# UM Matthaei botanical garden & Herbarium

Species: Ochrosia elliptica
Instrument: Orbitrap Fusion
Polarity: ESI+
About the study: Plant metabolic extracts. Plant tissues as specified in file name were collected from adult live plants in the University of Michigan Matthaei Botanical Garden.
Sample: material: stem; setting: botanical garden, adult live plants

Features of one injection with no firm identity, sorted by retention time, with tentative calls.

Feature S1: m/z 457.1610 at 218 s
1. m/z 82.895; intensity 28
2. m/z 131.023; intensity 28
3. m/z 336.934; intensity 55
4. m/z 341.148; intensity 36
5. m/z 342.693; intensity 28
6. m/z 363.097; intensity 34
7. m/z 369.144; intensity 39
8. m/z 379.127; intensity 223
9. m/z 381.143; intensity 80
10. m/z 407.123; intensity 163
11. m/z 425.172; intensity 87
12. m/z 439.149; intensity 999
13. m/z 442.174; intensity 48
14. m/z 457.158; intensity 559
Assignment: Likely formula C23H24N2O8 ([M+H]+, ion C23H25N2O8+). (p = 0.73).
Peak formulas, by exact mass: 457.158 = precursor; 439.149 = C23H23N2O7+; 407.123 = C22H19N2O6+; 381.143 = C21H21N2O5+; 379.127 = C21H19N2O5+

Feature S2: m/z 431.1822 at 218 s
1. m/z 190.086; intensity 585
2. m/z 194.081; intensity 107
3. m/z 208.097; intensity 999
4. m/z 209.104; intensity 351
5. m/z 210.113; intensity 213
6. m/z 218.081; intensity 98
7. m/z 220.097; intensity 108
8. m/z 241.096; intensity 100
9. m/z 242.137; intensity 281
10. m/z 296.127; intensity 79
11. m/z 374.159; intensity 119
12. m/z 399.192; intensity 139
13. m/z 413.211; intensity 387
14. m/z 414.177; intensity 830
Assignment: Tentative formulas, best first: C22H27N2O7+ (score 0.19, explains 81%).

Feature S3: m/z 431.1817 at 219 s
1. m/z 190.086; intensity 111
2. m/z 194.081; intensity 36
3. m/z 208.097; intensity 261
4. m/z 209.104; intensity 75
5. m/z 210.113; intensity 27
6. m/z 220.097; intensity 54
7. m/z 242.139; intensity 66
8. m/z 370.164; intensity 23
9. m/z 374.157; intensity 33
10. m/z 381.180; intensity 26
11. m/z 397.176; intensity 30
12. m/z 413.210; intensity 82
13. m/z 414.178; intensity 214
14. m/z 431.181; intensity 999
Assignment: Tentative formulas, best first: C22H27N2O7+ (score 0.64, explains 84%). Top candidate: [M+H]+ of C22H26N2O7. Under C22H27N2O7+: fragments: 370.164 C21H24NO5+, 242.139 C12H20NO4+, 220.097 C12H14NO3+, 210.113 C11H16NO3+, 208.097 C11H14NO3+, 194.081 C10H12NO3+, 190.086 C11H12NO2+.

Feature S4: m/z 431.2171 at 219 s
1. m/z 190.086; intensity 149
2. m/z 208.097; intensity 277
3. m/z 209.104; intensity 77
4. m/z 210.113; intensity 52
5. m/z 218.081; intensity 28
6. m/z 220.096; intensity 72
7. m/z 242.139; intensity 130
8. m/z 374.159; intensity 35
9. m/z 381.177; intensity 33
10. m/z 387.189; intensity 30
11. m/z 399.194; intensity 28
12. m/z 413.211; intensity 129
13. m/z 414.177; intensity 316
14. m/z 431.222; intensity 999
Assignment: Tentative formulas, best first: C23H31N2O6+ (score 0.28, explains 76%).

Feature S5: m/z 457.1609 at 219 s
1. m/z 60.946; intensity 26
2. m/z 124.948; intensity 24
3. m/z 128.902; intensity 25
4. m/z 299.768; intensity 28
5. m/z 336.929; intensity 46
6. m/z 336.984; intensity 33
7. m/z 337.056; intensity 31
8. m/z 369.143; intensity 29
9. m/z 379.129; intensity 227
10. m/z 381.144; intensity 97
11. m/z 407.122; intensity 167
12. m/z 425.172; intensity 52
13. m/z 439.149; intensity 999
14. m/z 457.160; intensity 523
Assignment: Likely formula C23H24N2O8 ([M+H]+, ion C23H25N2O8+). (p = 0.72).
Peak formulas, by exact mass: 457.160 = precursor; 439.149 = C23H23N2O7+; 381.144 = C21H21N2O5+; 379.129 = C21H19N2O5+

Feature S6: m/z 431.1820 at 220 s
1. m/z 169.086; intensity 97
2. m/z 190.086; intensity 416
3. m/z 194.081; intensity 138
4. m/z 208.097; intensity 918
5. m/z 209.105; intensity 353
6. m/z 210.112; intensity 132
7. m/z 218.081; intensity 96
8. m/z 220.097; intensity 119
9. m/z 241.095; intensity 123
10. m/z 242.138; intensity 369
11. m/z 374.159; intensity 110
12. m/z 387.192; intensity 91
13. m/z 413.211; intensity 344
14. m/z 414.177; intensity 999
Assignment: Tentative formulas, best first: C22H27N2O7+ (score 0.28, explains 93%).

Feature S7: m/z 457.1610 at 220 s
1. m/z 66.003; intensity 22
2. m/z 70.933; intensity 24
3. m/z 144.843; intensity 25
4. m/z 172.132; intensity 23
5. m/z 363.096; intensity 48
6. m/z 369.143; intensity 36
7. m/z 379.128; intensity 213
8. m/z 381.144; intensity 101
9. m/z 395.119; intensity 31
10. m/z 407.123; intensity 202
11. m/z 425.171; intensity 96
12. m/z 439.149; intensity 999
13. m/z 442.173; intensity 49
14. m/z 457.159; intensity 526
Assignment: Likely formula C23H24N2O8 ([M+H]+, ion C23H25N2O8+). (p = 0.74).
Peak formulas, by exact mass: 457.159 = precursor; 439.149 = C23H23N2O7+; 407.123 = C22H19N2O6+; 381.144 = C21H21N2O5+; 379.128 = C21H19N2O5+; 363.096 = C20H15N2O5+

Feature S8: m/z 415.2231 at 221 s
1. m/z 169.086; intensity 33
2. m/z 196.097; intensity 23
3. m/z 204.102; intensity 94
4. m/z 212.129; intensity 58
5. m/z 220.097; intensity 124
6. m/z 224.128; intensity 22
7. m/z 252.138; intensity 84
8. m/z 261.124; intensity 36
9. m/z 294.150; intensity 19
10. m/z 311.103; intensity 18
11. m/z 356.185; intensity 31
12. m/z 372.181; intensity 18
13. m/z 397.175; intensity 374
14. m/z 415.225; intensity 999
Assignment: Likely formula C23H30N2O5 ([M+H]+, ion C23H31N2O5+).

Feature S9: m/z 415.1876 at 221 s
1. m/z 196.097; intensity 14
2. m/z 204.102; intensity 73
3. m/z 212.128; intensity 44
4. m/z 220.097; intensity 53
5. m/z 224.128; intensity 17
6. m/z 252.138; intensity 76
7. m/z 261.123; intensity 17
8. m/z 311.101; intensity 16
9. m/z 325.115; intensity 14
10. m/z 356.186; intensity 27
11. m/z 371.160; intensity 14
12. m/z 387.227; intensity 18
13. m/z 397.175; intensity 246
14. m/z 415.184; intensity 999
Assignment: Likely formula C22H26N2O6 ([M+H]+, ion C22H27N2O6+). (p = 0.87).
Peak formulas, by exact mass: 415.184 = precursor; 397.175 = C22H25N2O5+; 371.160 = C20H23N2O5+; 356.186 = C21H26NO4+; 261.123 = C14H17N2O3+; 252.138 = C17H18NO+; 224.128 = C12H18NO3+; 220.097 = C12H14NO3+; 212.128 = C11H18NO3+; 204.102 = C12H14NO2+; 196.097 = C10H14NO3+

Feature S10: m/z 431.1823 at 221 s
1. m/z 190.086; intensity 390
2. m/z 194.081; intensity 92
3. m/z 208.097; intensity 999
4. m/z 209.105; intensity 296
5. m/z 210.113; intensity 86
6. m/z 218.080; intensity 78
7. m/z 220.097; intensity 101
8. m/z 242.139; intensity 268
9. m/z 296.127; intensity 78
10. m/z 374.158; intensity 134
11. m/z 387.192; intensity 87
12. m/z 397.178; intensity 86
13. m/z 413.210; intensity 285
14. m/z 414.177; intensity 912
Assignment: Tentative formulas, best first: C22H27N2O7+ (score 0.21, explains 87%).

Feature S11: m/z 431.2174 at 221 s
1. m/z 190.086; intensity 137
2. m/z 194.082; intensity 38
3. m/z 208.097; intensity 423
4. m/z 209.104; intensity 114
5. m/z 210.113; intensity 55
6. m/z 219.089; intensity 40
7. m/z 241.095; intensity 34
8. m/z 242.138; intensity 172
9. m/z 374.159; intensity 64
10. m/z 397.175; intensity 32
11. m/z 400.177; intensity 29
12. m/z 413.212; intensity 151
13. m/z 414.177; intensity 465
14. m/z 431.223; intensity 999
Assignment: Ion formula C23H31N2O6+; adduct and structure open. (p = 0.94).
Peak formulas, by exact mass: 431.223 = precursor; 400.177 = C22H26NO6+; 397.175 = C22H25N2O5+; 374.159 = C20H24NO6+; 242.138 = C12H20NO4+; 210.113 = C11H16NO3+; 209.104 = C11H15NO3+•; 208.097 = C11H14NO3+; 194.082 = C10H12NO3+; 190.086 = C11H12NO2+

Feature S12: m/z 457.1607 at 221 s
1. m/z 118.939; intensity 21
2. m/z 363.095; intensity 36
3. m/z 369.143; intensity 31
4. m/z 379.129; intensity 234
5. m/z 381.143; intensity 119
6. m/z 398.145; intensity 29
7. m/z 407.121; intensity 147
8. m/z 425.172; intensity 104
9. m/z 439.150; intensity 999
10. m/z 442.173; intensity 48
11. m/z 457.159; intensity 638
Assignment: Likely formula C23H24N2O8 ([M+H]+, ion C23H25N2O8+). (p = 0.74).
Peak formulas, by exact mass: 457.159 = precursor; 439.150 = C23H23N2O7+; 381.143 = C21H21N2O5+; 379.129 = C21H19N2O5+

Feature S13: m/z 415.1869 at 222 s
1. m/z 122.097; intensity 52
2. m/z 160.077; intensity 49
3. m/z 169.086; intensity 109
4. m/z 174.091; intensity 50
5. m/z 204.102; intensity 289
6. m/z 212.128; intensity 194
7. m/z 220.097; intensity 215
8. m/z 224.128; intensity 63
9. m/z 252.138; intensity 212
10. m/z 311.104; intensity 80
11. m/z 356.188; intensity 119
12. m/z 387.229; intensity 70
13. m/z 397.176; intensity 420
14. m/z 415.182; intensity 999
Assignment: Likely formula C22H26N2O6 ([M+H]+, ion C22H27N2O6+). (p = 0.87).
Peak formulas, by exact mass: 415.182 = precursor; 397.176 = C22H25N2O5+; 356.188 = C21H26NO4+; 311.104 = C17H15N2O4+; 252.138 = C17H18NO+; 224.128 = C12H18NO3+; 220.097 = C12H14NO3+; 212.128 = C11H18NO3+; 204.102 = C12H14NO2+; 174.091 = C11H12NO+; 169.086 = C9H13O3+; 122.097 = C8H12N+

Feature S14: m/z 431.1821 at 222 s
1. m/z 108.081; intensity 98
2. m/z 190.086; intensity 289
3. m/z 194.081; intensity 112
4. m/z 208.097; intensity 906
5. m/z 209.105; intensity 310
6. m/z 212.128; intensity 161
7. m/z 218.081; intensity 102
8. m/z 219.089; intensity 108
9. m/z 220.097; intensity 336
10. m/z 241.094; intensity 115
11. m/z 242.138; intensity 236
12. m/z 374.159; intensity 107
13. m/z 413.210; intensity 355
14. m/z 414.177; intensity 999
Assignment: Fragments with one fitting formula: 108.081 C7H10N+.

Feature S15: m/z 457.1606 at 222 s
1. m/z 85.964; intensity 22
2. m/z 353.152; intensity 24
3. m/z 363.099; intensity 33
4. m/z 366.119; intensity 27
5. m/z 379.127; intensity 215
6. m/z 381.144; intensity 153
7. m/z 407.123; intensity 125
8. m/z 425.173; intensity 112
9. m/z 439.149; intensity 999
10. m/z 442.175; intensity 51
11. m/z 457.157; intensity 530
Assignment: Tentative formulas, best first: C23H25N2O8+ (score 0.84, explains 86%). Top candidate: [M+H]+ of C23H24N2O8. Under C23H25N2O8+: fragment formulas: 439.149 C23H23N2O7+, 407.123 C22H19N2O6+, 381.144 C21H21N2O5+, 379.127 C21H19N2O5+. Losses from the precursor: H2O to 439.149.

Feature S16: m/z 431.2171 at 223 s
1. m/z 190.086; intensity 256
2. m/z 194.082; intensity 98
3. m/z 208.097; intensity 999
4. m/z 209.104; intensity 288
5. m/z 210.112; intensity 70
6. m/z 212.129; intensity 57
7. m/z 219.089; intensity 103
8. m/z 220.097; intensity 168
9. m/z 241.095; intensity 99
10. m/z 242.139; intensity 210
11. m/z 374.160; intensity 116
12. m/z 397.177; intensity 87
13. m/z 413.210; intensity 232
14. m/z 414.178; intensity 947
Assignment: Tentative formulas, best first: C23H31N2O6+ (score 0.88, explains 88%). Top candidate: [M+H]+ of C23H30N2O6. Under C23H31N2O6+: fragments: 397.177 C22H25N2O5+, 374.160 C20H24NO6+, 242.139 C12H20NO4+, 220.097 C12H14NO3+, 212.129 C11H18NO3+, 210.112 C11H16NO3+, 208.097 C11H14NO3+, 194.082 C10H12NO3+, 190.086 C11H12NO2+.

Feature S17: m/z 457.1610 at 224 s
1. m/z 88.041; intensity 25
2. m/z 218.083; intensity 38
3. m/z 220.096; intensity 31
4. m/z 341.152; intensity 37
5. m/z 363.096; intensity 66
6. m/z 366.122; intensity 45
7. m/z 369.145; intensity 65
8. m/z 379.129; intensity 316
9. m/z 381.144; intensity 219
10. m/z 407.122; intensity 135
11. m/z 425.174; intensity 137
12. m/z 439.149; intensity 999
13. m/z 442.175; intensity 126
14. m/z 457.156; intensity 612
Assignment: Tentative formulas, best first: C23H25N2O8+ (score 0.84, explains 74%); C20H25F3N4O3P+ (score 0.10, explains 78%). Top candidate: [M+H]+ of C23H24N2O8. Under C23H25N2O8+: fragment formulas: 439.149 C23H23N2O7+, 407.122 C22H19N2O6+, 381.144 C21H21N2O5+, 379.129 C21H19N2O5+, 369.145 C20H21N2O5+, 363.096 C20H15N2O5+.

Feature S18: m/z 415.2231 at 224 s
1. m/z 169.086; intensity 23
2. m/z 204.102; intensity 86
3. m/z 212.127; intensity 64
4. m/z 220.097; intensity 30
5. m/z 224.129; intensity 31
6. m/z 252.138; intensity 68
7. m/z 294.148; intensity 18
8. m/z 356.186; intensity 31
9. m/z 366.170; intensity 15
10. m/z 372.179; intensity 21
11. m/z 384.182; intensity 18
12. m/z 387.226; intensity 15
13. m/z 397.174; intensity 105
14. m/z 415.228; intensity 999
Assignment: Losses from the precursor: CH5N to 384.182.

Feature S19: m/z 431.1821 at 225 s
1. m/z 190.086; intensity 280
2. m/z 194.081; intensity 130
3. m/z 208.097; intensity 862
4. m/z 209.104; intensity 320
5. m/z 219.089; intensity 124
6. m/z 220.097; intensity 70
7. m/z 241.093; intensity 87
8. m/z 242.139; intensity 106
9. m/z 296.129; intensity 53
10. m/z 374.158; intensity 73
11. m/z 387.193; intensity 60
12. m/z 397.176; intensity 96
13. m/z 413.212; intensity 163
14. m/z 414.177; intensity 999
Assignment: Tentative formulas, best first: C22H27N2O7+ (score 0.29, explains 92%).

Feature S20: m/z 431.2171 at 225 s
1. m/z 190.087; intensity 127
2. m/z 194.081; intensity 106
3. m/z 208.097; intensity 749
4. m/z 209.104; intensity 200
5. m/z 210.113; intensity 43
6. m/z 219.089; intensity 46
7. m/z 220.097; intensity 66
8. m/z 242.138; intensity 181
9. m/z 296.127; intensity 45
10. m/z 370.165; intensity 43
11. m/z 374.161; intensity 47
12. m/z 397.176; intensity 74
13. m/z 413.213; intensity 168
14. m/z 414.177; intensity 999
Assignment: Ion formula C23H31N2O6+; adduct and structure open. (p = 0.94).
Peak formulas, by exact mass: 397.176 = C22H25N2O5+; 374.161 = C20H24NO6+; 370.165 = C21H24NO5+; 242.138 = C12H20NO4+; 220.097 = C12H14NO3+; 210.113 = C11H16NO3+; 209.104 = C11H15NO3+•; 208.097 = C11H14NO3+; 194.081 = C10H12NO3+; 190.087 = C11H12NO2+

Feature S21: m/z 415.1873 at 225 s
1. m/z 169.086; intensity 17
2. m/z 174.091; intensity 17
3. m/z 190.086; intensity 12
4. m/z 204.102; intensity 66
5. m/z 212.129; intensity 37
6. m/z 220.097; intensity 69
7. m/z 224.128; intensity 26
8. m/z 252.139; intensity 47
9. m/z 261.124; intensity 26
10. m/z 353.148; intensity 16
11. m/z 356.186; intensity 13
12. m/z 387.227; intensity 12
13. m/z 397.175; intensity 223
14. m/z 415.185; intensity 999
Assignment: Likely formula C22H26N2O6 ([M+H]+, ion C22H27N2O6+). (p = 0.88).
Peak formulas, by exact mass: 415.185 = precursor; 397.175 = C22H25N2O5+; 356.186 = C21H26NO4+; 261.124 = C14H17N2O3+; 252.139 = C17H18NO+; 224.128 = C12H18NO3+; 220.097 = C12H14NO3+; 212.129 = C11H18NO3+; 204.102 = C12H14NO2+; 190.086 = C11H12NO2+; 174.091 = C11H12NO+; 169.086 = C9H13O3+

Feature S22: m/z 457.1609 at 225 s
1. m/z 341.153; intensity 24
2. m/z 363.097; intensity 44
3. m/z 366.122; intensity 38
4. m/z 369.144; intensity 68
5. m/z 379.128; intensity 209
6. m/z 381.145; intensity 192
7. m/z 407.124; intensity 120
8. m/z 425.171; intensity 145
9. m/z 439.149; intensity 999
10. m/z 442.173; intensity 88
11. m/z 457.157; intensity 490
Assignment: Likely formula C23H24N2O8 ([M+H]+, ion C23H25N2O8+). (p = 0.74).
Peak formulas, by exact mass: 457.157 = precursor; 439.149 = C23H23N2O7+; 407.124 = C22H19N2O6+; 381.145 = C21H21N2O5+; 379.128 = C21H19N2O5+; 369.144 = C20H21N2O5+; 363.097 = C20H15N2O5+

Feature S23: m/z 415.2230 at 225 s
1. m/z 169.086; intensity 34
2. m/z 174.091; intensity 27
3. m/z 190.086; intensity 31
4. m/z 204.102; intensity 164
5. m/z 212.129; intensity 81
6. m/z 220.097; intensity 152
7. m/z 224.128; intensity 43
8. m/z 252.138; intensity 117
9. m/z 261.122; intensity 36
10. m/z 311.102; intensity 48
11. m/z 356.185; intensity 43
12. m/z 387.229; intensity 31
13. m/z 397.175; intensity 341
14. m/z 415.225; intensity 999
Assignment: Likely formula C23H30N2O5 ([M+H]+, ion C23H31N2O5+). (p = 0.96).
Peak formulas, by exact mass: 415.225 = precursor; 387.229 = C22H31N2O4+; 356.185 = C21H26NO4+; 261.122 = C14H17N2O3+; 252.138 = C17H18NO+; 224.128 = C12H18NO3+; 220.097 = C12H14NO3+; 212.129 = C11H18NO3+; 204.102 = C12H14NO2+; 190.086 = C11H12NO2+; 174.091 = C11H12NO+; 169.086 = C9H13O3+

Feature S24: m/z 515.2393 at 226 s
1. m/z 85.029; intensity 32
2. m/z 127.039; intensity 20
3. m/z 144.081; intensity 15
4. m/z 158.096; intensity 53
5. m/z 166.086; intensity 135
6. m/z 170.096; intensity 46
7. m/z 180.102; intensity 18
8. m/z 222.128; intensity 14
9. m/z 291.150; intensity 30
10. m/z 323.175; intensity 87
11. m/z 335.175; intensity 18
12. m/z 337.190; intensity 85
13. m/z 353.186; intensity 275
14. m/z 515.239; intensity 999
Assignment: Tentatively CC=C1CN2C3CC1C(COC1OC(CO)C(O)C(O)C1O)(C(=O)OC)C2Cc1c3[nH]c2ccccc12 or a related isomer (C27H34N2O8, [M+H]+). (p = 0.55).
Chance of each structure for C27H34N2O8 [M+H]+: CC=C1CN2C3CC1C(COC1OC(CO)C(O)C(O)C1O)(C(=O)OC)C2Cc1c3[nH]c2ccccc12 (0.55); something else (0.45)
Peak formulas, by exact mass: 515.239 = precursor; 353.186 = C21H25N2O3+; 337.190 = C21H25N2O2+; 335.175 = C21H23N2O2+; 323.175 = C20H23N2O2+; 291.150 = C19H19N2O+; 222.128 = C16H16N+; 180.102 = C10H14NO2+; 170.096 = C12H12N+; 166.086 = C9H12NO2+; 158.096 = C11H12N+; 144.081 = C10H10N+; 127.039 = C6H7O3+; 85.029 = C4H5O2+

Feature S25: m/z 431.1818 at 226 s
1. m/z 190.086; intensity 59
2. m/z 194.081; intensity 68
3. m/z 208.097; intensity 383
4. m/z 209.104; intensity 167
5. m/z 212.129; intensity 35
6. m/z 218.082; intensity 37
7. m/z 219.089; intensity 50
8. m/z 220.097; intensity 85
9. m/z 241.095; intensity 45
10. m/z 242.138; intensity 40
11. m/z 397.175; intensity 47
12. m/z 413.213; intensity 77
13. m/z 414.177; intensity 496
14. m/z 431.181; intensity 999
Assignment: Tentative formulas, best first: C22H27N2O7+ (score 0.73, explains 92%). Top candidate: [M+H]+ of C22H26N2O7. Under C22H27N2O7+: assigned ions: 242.138 C12H20NO4+, 220.097 C12H14NO3+, 218.082 C12H12NO3+, 212.129 C11H18NO3+, 208.097 C11H14NO3+, 194.081 C10H12NO3+, 190.086 C11H12NO2+.

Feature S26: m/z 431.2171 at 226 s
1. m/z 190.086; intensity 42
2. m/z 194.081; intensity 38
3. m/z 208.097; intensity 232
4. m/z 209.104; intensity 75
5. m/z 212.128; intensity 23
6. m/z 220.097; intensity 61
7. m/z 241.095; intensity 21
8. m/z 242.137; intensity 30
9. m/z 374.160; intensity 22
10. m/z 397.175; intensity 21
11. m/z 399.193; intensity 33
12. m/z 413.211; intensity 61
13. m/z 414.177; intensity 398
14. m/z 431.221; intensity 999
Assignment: Ion formula C23H31N2O6+; adduct and structure open.

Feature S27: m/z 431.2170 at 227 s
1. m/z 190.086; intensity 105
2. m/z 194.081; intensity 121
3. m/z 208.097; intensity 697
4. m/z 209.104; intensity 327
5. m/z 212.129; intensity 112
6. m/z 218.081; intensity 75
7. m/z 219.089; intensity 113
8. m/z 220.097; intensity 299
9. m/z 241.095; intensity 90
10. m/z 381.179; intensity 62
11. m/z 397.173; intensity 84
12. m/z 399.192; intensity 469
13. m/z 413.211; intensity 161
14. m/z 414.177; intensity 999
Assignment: Tentative formulas, best first: C23H31N2O6+ (score 0.53, explains 91%). Top candidate: [M+H]+ of C23H30N2O6. Under C23H31N2O6+: assigned ions: 399.192 C22H27N2O5+, 381.179 C22H25N2O4+, 220.097 C12H14NO3+, 218.081 C12H12NO3+, 212.129 C11H18NO3+, 208.097 C11H14NO3+, 194.081 C10H12NO3+, 190.086 C11H12NO2+. Losses from the precursor: CH4O to 399.192.

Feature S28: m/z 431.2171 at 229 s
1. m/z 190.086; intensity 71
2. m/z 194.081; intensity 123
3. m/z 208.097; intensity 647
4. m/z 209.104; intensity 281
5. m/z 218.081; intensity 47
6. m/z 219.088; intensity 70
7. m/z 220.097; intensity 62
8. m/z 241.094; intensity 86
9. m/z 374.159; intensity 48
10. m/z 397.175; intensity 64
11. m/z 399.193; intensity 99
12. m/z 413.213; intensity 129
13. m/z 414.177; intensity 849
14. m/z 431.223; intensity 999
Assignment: Tentative formulas, best first: C23H31N2O6+ (score 0.49, explains 89%).

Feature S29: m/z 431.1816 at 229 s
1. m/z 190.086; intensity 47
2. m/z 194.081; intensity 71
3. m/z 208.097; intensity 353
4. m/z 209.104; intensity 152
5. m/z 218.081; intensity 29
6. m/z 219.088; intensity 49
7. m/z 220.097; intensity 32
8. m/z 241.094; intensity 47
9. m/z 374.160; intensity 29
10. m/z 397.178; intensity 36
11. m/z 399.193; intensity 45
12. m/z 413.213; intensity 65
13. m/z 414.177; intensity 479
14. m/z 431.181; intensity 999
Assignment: Tentative formulas, best first: C22H27N2O7+ (score 0.68, explains 92%). Top candidate: [M+H]+ of C22H26N2O7. Under C22H27N2O7+: main product ions: 374.160 C20H24NO6+, 220.097 C12H14NO3+, 218.081 C12H12NO3+, 208.097 C11H14NO3+, 194.081 C10H12NO3+, 190.086 C11H12NO2+.
